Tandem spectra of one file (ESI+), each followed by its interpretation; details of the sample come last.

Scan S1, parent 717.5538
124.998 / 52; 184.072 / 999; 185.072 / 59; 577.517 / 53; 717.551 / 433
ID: Tentative composition C39H78N2O7P+. Eluted at 699 s.

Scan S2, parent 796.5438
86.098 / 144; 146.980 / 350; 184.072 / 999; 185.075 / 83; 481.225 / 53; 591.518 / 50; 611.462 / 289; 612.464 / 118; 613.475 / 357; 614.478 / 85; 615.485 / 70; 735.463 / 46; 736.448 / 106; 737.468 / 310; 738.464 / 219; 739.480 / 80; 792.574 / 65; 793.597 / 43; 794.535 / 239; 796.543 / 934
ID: Main product ions: 739.480 C39H73NaO9P+, 738.464 C38H70NNaO9P+, 737.468 C39H71NaO9P+, 146.980 C2H5NaO4P+. Tentative composition C42H80NNaO9P+. Eluted at 701 s.

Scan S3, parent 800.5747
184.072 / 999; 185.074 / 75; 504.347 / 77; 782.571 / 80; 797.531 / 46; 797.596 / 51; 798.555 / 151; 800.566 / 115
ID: Likely the lipid PC 36:3;O (C44H82NO9P, [M+H]+). Eluted at 709 s.

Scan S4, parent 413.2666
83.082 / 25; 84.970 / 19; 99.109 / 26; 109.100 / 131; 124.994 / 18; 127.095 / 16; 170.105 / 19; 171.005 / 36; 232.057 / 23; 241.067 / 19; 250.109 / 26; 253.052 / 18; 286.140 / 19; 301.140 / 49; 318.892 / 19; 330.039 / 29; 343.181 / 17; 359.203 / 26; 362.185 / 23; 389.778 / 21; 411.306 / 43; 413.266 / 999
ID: Main product ions: 301.140 C18H21O4+, 109.100 C8H13+. Tentative composition C26H37O4+. Eluted at 719 s.

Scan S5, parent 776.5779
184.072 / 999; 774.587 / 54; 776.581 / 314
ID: Tentative composition C42H83NO9P+. Eluted at 729 s.

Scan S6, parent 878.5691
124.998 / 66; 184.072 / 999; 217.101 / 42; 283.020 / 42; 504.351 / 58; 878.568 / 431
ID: Tentative composition C52H81NO8P+. Eluted at 743 s.

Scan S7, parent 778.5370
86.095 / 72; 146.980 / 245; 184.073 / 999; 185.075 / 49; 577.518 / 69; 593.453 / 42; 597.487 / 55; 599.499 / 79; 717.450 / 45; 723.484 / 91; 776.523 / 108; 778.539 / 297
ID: Fragments: 599.499 C39H67O4+, 184.073 C5H15NO4P+, 86.095 C5H12N+. Ion C44H77NO8P+, likely [M+H]+ of C44H76NO8P; structure open. Eluted at 748 s.

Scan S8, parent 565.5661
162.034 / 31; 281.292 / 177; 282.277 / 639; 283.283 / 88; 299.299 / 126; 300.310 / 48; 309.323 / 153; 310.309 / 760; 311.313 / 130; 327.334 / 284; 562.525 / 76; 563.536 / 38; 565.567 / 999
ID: Fragments: 310.309 C20H40NO+, 282.277 C18H36NO+. Tentatively N-[2-(hexadecanoylamino)ethyl]octadecanamide, CCCCCCCCCCCCCCCCCC(=O)NCCNC(=O)CCCCCCCCCCCCCCC or a related isomer (C36H72N2O2, [M+H]+). Eluted at 760 s.
Ranked candidates for C36H72N2O2 [M+H]+: N-[2-(hexadecanoylamino)ethyl]octadecanamide, CCCCCCCCCCCCCCCCCC(=O)NCCNC(=O)CCCCCCCCCCCCCCC, p=0.42 | not listed, p=0.58

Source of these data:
Organism or sample type: Mus musculus
MS platform: Bruker impact HD (Q-TOF)
Preparation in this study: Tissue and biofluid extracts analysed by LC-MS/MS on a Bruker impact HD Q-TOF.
Sample metadata: time: embryonic day 17.5
Project: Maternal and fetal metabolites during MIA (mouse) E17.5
